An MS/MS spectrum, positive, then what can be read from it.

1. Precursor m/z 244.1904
m/z 212.1635 intensiteit 999 (C12H22NO2+ (CH4O lost)) / m/z 191.1785 intensiteit 968 /
m/z 209.1890 intensiteit 654 / m/z 226.2148 intensiteit 444 /
m/z 135.1158 intensiteit 365 (C10H15+ (C3H11NO3 lost)) / m/z 229.1000 intensiteit 357 /
m/z 149.1317 intensiteit 341 (C11H17+ (C2H9NO3 lost)) / m/z 109.1006 intensiteit 285 (C8H13+ (C5H13NO3 lost)) /
m/z 125.0950 intensiteit 258 (C8H13O+ (C5H13NO2 lost)) / m/z 153.1265 intensiteit 254 (C10H17O+ (C3H9NO2 lost)) /
m/z 167.1423 intensiteit 246 (C11H19O+ (C2H7NO2 lost)) / m/z 121.1002 intensiteit 235 (C9H13+ (C4H13NO3 lost)) /
m/z 139.1109 intensiteit 206 (C9H15O+ (C4H11NO2 lost)) / m/z 95.0850 intensiteit 204 (C7H11+ (C6H15NO3 lost)) /
m/z 83.0848 intensiteit 177 (C6H11+ (C7H15NO3 lost)) / m/z 97.1004 intensiteit 170 (C7H13+ (C6H13NO3 lost)) /
m/z 111.1162 intensiteit 152 (C8H15+ (C5H11NO3 lost)) / m/z 69.0694 intensiteit 144 (C5H9+ (C8H17NO3 lost)) /
m/z 220.0304 intensiteit 137 / m/z 107.0849 intensiteit 128 (C8H11+ (C5H15NO3 lost)) /
m/z 71.0851 intensiteit 127 (C5H11+ (C8H15NO3 lost)) / m/z 115.0746 intensiteit 126 (C6H11O2+ (C7H15NO lost))
Which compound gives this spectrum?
Tentative composition C13H26NO3+. Confidence 0.84. It comes off at 437 s.

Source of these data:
Source given for the study: environmental samples
Acquired on: LTQ Orbitrap Elite
Study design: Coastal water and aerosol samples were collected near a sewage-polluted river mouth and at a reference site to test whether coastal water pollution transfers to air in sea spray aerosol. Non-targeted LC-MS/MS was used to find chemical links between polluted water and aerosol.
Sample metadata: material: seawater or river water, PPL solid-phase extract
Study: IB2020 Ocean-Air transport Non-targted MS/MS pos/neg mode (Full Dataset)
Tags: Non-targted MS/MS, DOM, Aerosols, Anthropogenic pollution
